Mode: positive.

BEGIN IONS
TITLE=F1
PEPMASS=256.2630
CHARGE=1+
57.071 8 C4H9+ (C12H25NO lost)
71.086 3 C5H11+ (C11H23NO lost)
88.076 14 C4H10NO+ (C12H24 lost)
102.092 5 C5H12NO+ (C11H22 lost)
109.102 4 C8H13+ (C8H21NO lost)
140.068 18
184.148 3
191.127 3
256.263 100 C16H34NO+ precursor
END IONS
Palmitamide, CCCCCCCCCCCCCCCC(N)=O or a close isomer (C16H33NO, [M+H]+). Observed at 7.6 min.
Structure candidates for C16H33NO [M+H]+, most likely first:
- Palmitamide, CCCCCCCCCCCCCCCC(N)=O (0.90)
- none of these (0.10)

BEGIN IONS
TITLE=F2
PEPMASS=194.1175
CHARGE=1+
57.071 2
58.066 18 C3H8N+ (C8H8O2 lost)
58.999 2
107.049 5 C7H7O+ (C4H9NO lost)
111.951 2
111.969 3
135.044 66 C8H7O2+ (C3H9N lost)
149.061 2
194.117 100 C11H16NO2+ precursor
END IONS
Tentatively (4-carboxyphenyl)methyl-trimethylazanium, C[N+](C)(C)Cc1ccc(C(=O)O)cc1 (C11H16NO2, [M]+). Observed at 8.0 min.
Structure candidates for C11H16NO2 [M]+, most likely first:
- (4-carboxyphenyl)methyl-trimethylazanium, C[N+](C)(C)Cc1ccc(C(=O)O)cc1 (0.58)
- (3-carboxyphenyl)methyl-trimethylazanium, C[N+](C)(C)Cc1cccc(C(=O)O)c1 (0.06)
- none of these (0.36)

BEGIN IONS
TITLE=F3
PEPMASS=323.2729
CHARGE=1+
65.065 5
71.984 4
81.070 8 C6H9+
95.086 11 C7H11+
105.070 5 C8H9+
107.086 5 C8H11+
109.101 7 C8H13+
123.117 5 C9H15+
159.117 8 C12H15+ (C12H20 lost)
161.132 7 C12H17+ (C12H18 lost)
173.132 8 C13H17+ (C11H18 lost)
201.163 8
213.164 21 C16H21+ (C8H14 lost)
227.179 8 C17H23+ (C7H12 lost)
262.118 5
276.786 5
310.053 4
323.272 100 C24H35+ precursor
END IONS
Ion formula probably C24H35+. Observed at 7.9 min.
Structure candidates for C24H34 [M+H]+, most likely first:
- C=C1C=C2CCC3C(=CCC4(C)C(C(=C)CC)CCC34)C2(C)CC1 (0.08)
- CC(C)=CC=CC=C(C)C=CC=C(C)C=CC1=C(C)CCCC1C (0.04)
- none of these (0.88)

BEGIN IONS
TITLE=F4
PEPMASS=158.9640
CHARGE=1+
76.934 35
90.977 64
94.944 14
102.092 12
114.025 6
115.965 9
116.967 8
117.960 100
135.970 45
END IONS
Reads as inorganic or metal-containing ion. Observed at 8.5 min.

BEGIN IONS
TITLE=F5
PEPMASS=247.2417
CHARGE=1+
57.071 5 C4H9+ (C14H22 lost)
67.055 10 C5H7+ (C13H24 lost)
69.070 7 C5H9+ (C13H22 lost)
79.055 8 C6H7+ (C12H24 lost)
81.070 23 C6H9+ (C12H22 lost)
83.086 5 C6H11+ (C12H20 lost)
93.070 22 C7H9+ (C11H22 lost)
95.086 24 C7H11+ (C11H20 lost)
107.086 22 C8H11+ (C10H20 lost)
109.101 11 C8H13+ (C10H18 lost)
121.101 33 C9H13+ (C9H18 lost)
124.087 100
135.117 39 C10H15+ (C8H16 lost)
149.132 27 C11H17+ (C7H14 lost)
163.148 15 C12H19+ (C6H12 lost)
177.164 10 C13H21+ (C5H10 lost)
191.179 7 C14H23+ (C4H8 lost)
247.242 68 C18H31+ precursor
END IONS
Composition C18H31+; not identified further. Observed at 7.9 min.
Structure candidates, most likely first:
- octadeca-7,9,12-trien-6-ol, CCCCCC=CCC=CC=CC(O)CCCCC as [M+H-H2O]+ (0.16)
- octadeca-9,12,15-trien-8-ol, CCC=CCC=CCC=CC(O)CCCCCCC as [M+H-H2O]+ (0.08)
- octadeca-3,6,9,12-tetraene, CCC=CCC=CCC=CCC=CCCCCC as [M+H]+ (0.06)
- none of these (0.70)

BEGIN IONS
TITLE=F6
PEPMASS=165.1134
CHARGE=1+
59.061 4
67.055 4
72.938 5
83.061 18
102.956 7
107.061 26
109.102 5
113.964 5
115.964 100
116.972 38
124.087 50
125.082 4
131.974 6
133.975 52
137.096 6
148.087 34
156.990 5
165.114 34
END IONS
Ion formula probably C8H13N4+. A better scan would help confirm this. Much of the strong signal is not assigned to this ion. Observed at 8.4 min.

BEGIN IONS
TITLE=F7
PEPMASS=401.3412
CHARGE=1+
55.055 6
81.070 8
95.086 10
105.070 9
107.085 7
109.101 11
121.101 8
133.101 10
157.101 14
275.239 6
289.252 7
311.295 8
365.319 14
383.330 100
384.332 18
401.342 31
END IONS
Ion C27H45O2+, likely [M+H]+ of C27H44O2; structure open. Observed at 8.4 min.

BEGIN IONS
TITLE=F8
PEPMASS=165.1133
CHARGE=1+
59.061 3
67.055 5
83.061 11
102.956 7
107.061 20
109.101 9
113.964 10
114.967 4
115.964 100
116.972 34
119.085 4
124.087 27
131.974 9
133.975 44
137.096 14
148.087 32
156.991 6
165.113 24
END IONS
Ion formula probably C8H13N4+. Much of the strong signal is not assigned to this ion. Observed at 7.9 min.

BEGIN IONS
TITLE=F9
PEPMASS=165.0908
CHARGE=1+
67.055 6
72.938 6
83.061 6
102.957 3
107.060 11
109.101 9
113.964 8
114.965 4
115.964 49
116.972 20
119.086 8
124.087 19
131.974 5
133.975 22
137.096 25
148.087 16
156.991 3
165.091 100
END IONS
Ion formula probably C10H13O2+. Observed at 7.7 min.

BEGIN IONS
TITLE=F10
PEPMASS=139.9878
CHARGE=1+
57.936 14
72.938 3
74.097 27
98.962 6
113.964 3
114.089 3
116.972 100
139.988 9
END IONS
Reads as inorganic or metal-containing ion. Observed at 8.1 min.

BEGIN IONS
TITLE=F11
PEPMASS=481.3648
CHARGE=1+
85.880 2
191.104 28 C10H16NaO2+
313.249 7
329.245 12 C20H34NaO2+ (C10H16O lost)
397.307 3 C25H42NaO2+ (C5H8O lost)
481.365 100 C30H50NaO3+ precursor
END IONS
Ion C30H50NaO3+, likely [M+Na]+ of C30H50O3; structure open. Observed at 7.6 min.

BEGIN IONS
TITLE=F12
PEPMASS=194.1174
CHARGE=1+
58.066 18 C3H8N+ (C8H8O2 lost)
107.049 3 C7H7O+ (C4H9NO lost)
135.044 66 C8H7O2+ (C3H9N lost)
158.836 3
194.117 100 C11H16NO2+ precursor
END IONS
Tentatively (4-carboxyphenyl)methyl-trimethylazanium, C[N+](C)(C)Cc1ccc(C(=O)O)cc1 (C11H16NO2, [M]+). Observed at 8.5 min.
Structure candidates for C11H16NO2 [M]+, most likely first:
- (4-carboxyphenyl)methyl-trimethylazanium, C[N+](C)(C)Cc1ccc(C(=O)O)cc1 (0.58)
- (3-carboxyphenyl)methyl-trimethylazanium, C[N+](C)(C)Cc1cccc(C(=O)O)c1 (0.06)
- none of these (0.36)

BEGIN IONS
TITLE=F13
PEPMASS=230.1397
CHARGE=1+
59.962 3
124.087 12 C6H10N3+ (C6H6N2 lost)
148.087 12 C8H10N3+ (C4H6N2 lost)
189.114 5 C10H13N4+ (C2H3N lost)
230.140 100 C12H16N5+ precursor
END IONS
Ion formula probably C12H16N5+. Observed at 7.7 min.

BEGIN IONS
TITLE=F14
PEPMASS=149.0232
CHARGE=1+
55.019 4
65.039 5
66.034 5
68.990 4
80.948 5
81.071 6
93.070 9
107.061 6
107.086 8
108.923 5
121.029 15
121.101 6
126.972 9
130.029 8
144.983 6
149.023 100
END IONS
Ion formula probably C8H5O3+. Observed at 8.2 min.

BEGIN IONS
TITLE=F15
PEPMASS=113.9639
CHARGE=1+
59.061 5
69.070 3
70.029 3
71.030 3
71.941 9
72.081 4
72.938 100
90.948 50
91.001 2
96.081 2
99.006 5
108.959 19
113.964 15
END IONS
Probably not a sample metabolite as such: iron adduct ion, FeC2H4NO+. Observed at 8.5 min.

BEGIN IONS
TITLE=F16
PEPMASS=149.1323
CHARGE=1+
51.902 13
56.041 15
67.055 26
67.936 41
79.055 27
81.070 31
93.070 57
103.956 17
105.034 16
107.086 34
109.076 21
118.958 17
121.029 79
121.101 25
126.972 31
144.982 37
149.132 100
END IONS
Ion formula probably C11H17+. Observed at 8.0 min.

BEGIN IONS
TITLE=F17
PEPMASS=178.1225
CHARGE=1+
55.935 6
58.066 23 C3H8N+ (C8H8O lost)
72.938 8
81.070 13 C6H9+ (C5H7NO lost)
88.022 6
88.969 7
91.055 16 C7H7+ (C4H9NO lost)
95.086 14 C7H11+ (C4H5NO lost)
107.086 6 C8H11+ (C3H5NO lost)
109.101 10 C8H13+ (C3H3NO lost)
119.049 62 C8H7O+ (C3H9N lost)
128.951 15
131.973 6
133.101 8 C10H13+ (CH3NO lost)
135.117 7 C10H15+ (HNCO lost)
146.961 10
155.975 18
178.122 100 C11H16NO+ precursor
END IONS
Ion C11H16NO+, likely [M]+ of C11H16NO; structure open. Observed at 7.5 min.
Structure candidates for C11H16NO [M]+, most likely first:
- (2-formylphenyl)methyl-trimethylazanium, C[N+](C)(C)Cc1ccccc1C=O (0.35)
- trimethyl(phenacyl)azanium, C[N+](C)(C)CC(=O)c1ccccc1 (0.14)
- (3-formylphenyl)methyl-trimethylazanium, C[N+](C)(C)Cc1cccc(C=O)c1 (0.12)
- (4-formylphenyl)methyl-trimethylazanium, C[N+](C)(C)Cc1ccc(C=O)cc1 (0.10)
- none of these (0.29)

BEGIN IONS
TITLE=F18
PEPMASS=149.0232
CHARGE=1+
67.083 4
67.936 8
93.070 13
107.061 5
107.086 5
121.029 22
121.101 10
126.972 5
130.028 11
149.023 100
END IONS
Ion formula probably C8H5O3+. Observed at 7.7 min.

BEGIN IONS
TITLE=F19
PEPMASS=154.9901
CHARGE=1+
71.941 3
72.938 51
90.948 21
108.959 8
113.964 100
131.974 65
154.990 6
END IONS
Reads as inorganic or metal-containing ion. Observed at 8.0 min.

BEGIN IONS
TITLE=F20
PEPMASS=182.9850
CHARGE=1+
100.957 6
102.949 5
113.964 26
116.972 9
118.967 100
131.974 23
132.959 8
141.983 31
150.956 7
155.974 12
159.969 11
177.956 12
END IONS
Reads as inorganic or metal-containing ion. Observed at 7.6 min.

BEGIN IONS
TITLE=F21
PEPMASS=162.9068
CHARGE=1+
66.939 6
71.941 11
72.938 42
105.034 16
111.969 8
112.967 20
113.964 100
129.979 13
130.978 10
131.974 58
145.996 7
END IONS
Reads as inorganic or metal-containing ion. Observed at 8.3 min.

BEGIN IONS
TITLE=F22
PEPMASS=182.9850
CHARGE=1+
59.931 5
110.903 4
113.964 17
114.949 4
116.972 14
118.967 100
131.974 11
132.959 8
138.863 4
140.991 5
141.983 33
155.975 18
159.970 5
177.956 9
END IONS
Reads as inorganic or metal-containing ion. Observed at 8.1 min.

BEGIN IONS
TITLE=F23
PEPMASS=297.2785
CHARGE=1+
55.055 41 C4H7+
57.071 65 C4H9+
69.071 100 C5H9+
71.086 53 C5H11+
81.070 87 C6H9+
83.086 98 C6H11+
93.070 36 C7H9+
95.086 84 C7H11+
97.101 87 C7H13+
107.086 49 C8H11+ (C11H26O2 lost)
109.102 59 C8H13+ (C11H24O2 lost)
111.117 38 C8H15+ (C11H22O2 lost)
121.101 78 C9H13+ (C10H24O2 lost)
135.117 81 C10H15+ (C9H22O2 lost)
149.132 69 C11H17+ (C8H20O2 lost)
163.148 44 C12H19+ (C7H18O2 lost)
247.242 89 C18H31+ (CH6O2 lost)
265.252 60 C18H33O+ (CH4O lost)
END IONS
Tentatively the lipid FA 18:1 methyl ester (C19H36O2, [M+H]+). Observed at 7.9 min.

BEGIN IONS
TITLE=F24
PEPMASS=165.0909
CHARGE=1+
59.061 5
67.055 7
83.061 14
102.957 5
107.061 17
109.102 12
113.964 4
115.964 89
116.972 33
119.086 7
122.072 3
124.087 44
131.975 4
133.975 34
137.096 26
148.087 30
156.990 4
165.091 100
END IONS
Ion formula probably C10H13O2+. Observed at 8.4 min.

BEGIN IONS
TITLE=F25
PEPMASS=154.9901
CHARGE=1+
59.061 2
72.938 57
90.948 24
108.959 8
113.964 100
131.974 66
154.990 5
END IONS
Reads as inorganic or metal-containing ion. Observed at 8.6 min.

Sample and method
Organism or sample type: Rattus norvegicus
Acquired on: Q Exactive
Preparation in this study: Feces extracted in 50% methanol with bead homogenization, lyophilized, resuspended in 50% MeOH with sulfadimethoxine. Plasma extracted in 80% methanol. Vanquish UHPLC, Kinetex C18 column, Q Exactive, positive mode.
Strain: Sprague Dawley
Material: feces
Treatment: prebiotic diet (GOS and polydextrose)
Method: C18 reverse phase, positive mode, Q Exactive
Extract: methanol-water methanol-water (1:1)
Latitude and longitude as deposited: 42.06 N, 87.67 W
Time: time point 2
Project: ONR Primary - Stool and Plasma
MassIVE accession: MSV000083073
